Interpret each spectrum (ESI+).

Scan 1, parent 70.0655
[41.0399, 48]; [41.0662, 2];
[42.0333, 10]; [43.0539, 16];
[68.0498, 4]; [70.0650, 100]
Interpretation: Ion C4H8N+, likely [M+H]+ of C4H7N; structure open.

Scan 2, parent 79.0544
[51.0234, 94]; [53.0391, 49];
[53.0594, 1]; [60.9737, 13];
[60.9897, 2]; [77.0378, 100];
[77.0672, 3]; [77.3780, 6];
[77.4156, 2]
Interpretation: Best ion formula, uncertain: C6H7+. Confidence 0.84.
Peak formulas, by exact mass: m/z 51.0234 C4H3+ loss of C2H4; m/z 53.0391 C4H5+ loss of C2H2

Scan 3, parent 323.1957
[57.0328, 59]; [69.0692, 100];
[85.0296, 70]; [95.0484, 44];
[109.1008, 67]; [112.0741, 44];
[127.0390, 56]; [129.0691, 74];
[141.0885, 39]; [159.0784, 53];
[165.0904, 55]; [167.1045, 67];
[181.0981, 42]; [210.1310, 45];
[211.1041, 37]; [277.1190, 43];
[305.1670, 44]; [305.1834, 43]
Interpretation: Small ions: 129.0691 C10H9+, 127.0390 C6H7O3+, 109.1008 C8H13+, 69.0692 C5H9+, 57.0328 C3H5O+.

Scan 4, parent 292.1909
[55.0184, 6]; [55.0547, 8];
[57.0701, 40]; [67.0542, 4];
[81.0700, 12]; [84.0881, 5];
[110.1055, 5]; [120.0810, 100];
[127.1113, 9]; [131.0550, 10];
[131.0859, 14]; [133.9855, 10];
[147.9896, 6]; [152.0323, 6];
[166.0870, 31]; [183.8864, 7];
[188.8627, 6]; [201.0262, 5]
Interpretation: [M+H]+ of C17H25NO3; a weak lead is Phe-C8:0, CCCCCCCC(=O)NC(Cc1ccccc1)C(=O)O or something close to it. Class: Carboxylic acids and derivatives. Confidence 0.57.
Candidates for C17H25NO3 [M+H]+, with the chance of each: 31% Phe-C8:0, CCCCCCCC(=O)NC(Cc1ccccc1)C(=O)O; 69% something else
Peak formulas, by exact mass: m/z 55.0184 C3H3O+; m/z 55.0547 C4H7+; m/z 57.0701 C4H9+; m/z 67.0542 C5H7+; m/z 81.0700 C6H9+; m/z 120.0810 C8H10N+; m/z 127.1113 C8H15O+; m/z 131.0859 C10H11+; m/z 166.0870 C9H12NO2+

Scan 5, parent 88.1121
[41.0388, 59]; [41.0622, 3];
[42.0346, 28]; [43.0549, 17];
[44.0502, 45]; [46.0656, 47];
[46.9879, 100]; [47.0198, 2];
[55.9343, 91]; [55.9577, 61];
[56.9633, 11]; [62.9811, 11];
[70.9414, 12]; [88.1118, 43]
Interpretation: Ion C5H14N+, likely [M+H]+ of C5H13N; structure open. Much of the strong signal is not assigned to this ion.

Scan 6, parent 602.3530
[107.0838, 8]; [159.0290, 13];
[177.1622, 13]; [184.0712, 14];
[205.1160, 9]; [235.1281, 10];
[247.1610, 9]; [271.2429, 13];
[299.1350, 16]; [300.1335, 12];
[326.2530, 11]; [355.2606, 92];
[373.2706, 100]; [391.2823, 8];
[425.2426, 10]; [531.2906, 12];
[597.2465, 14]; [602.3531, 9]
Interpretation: Not annotated.

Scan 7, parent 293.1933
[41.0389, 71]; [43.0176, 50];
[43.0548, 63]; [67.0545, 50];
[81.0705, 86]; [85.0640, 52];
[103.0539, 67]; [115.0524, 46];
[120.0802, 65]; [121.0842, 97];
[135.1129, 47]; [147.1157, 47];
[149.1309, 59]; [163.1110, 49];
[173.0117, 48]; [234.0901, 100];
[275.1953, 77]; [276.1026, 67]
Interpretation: Best ion formula, uncertain: C17H26NO3+. The selected precursor is its M+1 isotope peak.

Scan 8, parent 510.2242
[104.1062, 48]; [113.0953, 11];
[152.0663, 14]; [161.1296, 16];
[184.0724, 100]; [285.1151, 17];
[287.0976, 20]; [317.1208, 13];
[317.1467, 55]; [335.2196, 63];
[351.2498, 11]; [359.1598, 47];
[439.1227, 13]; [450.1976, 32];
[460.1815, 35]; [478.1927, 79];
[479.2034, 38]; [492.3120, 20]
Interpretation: Small ions: 104.1062 C5H14NO+. Often a marker: 104.1062 (choline); isomers are possible.

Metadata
Organism: Homo sapiens
Instrument: 6545 Q-TOF LC/MS
Study: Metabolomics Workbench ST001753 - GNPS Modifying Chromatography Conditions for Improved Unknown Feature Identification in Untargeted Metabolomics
Keywords: GNPS
